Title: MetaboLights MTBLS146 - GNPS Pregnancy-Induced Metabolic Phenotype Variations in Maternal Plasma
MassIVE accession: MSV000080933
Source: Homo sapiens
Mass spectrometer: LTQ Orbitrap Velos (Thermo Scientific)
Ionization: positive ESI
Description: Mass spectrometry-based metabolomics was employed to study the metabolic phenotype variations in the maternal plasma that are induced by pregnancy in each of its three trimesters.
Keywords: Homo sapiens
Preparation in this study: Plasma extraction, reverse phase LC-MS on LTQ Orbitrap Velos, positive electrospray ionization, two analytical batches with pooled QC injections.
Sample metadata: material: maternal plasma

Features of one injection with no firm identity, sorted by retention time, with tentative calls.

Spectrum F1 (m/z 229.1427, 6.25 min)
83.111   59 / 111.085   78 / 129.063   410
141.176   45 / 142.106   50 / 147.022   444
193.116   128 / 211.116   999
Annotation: Ion formula probably C12H21O4+. A better scan would help confirm this. Some main peaks are unassigned, so the spectrum may be mixed.

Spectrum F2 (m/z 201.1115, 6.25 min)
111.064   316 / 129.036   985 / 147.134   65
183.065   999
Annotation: Ion formula probably C10H17O4+. A better scan would help confirm this. Some main peaks are unassigned, so the spectrum may be mixed.

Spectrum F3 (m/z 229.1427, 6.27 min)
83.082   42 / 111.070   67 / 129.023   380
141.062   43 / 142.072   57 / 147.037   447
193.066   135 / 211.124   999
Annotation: Ion formula probably C12H21O4+. A better scan would help confirm this. Some main peaks are unassigned, so the spectrum may be mixed.

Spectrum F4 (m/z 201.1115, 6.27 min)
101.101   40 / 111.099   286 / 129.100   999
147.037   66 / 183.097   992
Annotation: Ion formula probably C10H17O4+. A better scan would help confirm this. Some main peaks are unassigned, so the spectrum may be mixed.

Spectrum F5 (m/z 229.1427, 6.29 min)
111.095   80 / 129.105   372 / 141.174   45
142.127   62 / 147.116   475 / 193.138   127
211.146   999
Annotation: Ion formula probably C12H21O4+. A better scan would help confirm this. Some main peaks are unassigned, so the spectrum may be mixed.

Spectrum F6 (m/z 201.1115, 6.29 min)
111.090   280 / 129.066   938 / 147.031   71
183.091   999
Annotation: Ion formula probably C10H17O4+. A better scan would help confirm this. Some main peaks are unassigned, so the spectrum may be mixed.

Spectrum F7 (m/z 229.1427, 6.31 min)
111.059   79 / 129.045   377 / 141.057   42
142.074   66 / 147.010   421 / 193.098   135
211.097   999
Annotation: Ion formula probably C12H21O4+. A better scan would help confirm this. Some main peaks are unassigned, so the spectrum may be mixed.

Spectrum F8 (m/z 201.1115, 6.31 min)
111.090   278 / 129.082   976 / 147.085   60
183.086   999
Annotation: Ion formula probably C10H17O4+. A better scan would help confirm this. Some main peaks are unassigned, so the spectrum may be mixed.

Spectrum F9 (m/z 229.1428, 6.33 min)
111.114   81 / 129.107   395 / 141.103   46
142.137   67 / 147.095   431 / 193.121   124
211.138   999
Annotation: Ion formula probably C12H21O4+. A better scan would help confirm this. Some main peaks are unassigned, so the spectrum may be mixed.

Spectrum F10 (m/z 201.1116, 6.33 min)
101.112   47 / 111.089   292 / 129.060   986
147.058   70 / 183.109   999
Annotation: Ion formula probably C10H17O4+. A better scan would help confirm this. Some main peaks are unassigned, so the spectrum may be mixed.

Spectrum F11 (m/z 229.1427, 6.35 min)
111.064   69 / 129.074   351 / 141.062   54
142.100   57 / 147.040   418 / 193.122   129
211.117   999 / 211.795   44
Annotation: Ion formula probably C12H21O4+. A better scan would help confirm this. Some main peaks are unassigned, so the spectrum may be mixed.

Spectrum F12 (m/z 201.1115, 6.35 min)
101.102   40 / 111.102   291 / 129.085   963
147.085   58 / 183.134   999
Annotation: Ion formula probably C10H17O4+. A better scan would help confirm this. Some main peaks are unassigned, so the spectrum may be mixed.

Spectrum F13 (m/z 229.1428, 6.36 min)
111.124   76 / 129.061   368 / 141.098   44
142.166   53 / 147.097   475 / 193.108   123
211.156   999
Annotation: Ion formula probably C12H21O4+. A better scan would help confirm this. Some main peaks are unassigned, so the spectrum may be mixed.

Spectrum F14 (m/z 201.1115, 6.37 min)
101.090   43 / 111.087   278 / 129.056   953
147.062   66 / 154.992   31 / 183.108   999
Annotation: Ion formula probably C10H17O4+. A better scan would help confirm this. Some main peaks are unassigned, so the spectrum may be mixed.

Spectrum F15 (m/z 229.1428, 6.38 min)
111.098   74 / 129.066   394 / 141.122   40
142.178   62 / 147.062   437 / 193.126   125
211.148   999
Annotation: Composition C12H21O4+; not identified further. A better scan would help confirm this. Some main peaks are unassigned, so the spectrum may be mixed.

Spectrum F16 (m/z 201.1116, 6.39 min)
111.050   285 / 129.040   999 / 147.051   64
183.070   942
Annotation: Ion formula probably C10H17O4+. A better scan would help confirm this. Some main peaks are unassigned, so the spectrum may be mixed.
